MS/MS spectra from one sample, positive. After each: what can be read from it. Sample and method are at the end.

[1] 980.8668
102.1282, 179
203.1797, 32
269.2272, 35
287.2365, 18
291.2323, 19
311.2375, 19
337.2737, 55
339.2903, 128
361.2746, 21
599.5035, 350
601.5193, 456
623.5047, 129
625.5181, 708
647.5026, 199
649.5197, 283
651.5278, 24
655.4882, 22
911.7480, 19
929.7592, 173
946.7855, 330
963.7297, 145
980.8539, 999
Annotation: Tentative composition C63H114NO6+. (p = 0.87). Observed at 10.2 min.
Assigned peaks: 203.1797 = C15H23+; 269.2272 = C20H29+; 337.2737 = C21H37O3+; 339.2903 = C21H39O3+; 599.5035 = C39H67O4+; 601.5193 = C39H69O4+; 623.5047 = C41H67O4+; 625.5181 = C41H69O4+; 980.8539 = C63H114NO6+ precursor

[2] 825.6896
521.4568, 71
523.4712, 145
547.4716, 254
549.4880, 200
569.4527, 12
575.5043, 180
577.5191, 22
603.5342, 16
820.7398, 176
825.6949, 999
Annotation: Tentative composition C51H94NaO6+. Observed at 10.2 min.
Assigned peaks: 569.4527 = C35H62NaO4+; 825.6949 = C51H94NaO6+ precursor

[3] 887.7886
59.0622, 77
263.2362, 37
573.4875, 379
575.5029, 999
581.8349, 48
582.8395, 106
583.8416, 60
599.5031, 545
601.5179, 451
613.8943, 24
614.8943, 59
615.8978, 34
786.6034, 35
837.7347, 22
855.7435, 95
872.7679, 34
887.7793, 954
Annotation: Tentative composition C55H103N2O6+. This ion alone may not settle the call. (p = 0.74). Observed at 10.2 min.

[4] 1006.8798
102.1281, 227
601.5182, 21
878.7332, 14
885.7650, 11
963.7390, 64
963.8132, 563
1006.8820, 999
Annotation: Tentative composition C65H116NO6+. A better scan would help confirm this. Observed at 10.3 min.

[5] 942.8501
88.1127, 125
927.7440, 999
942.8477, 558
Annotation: Tentative composition C60H112NO6+. A better scan would help confirm this. Much of the strong signal is not assigned to this ion. Observed at 10.3 min.

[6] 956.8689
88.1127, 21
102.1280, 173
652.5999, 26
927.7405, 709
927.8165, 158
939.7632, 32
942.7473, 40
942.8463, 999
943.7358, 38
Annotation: Tentative composition C61H114NO6+. (p = 0.85). Observed at 10.3 min.
Assigned peaks: 942.8463 = C60H112NO6+ (loss of CH2)

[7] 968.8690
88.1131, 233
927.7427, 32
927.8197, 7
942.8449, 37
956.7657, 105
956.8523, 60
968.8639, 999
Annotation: Tentative composition C62H114NO6+. (p = 0.79). Observed at 10.3 min.
Assigned peaks: 942.8449 = C60H112NO6+ (loss of C2H2); 968.8639 = C62H114NO6+ precursor

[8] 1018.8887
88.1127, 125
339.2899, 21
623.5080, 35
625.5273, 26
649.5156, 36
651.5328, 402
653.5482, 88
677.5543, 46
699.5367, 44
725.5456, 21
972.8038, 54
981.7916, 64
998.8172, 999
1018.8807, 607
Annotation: Tentative composition C66H116NO6+. A better scan would help confirm this. Observed at 10.3 min.

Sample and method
Species: Mus musculus
Time: 10 months
Treatment: maternal Mediterranean high-fat diet, no BPA
Material: plasma
Data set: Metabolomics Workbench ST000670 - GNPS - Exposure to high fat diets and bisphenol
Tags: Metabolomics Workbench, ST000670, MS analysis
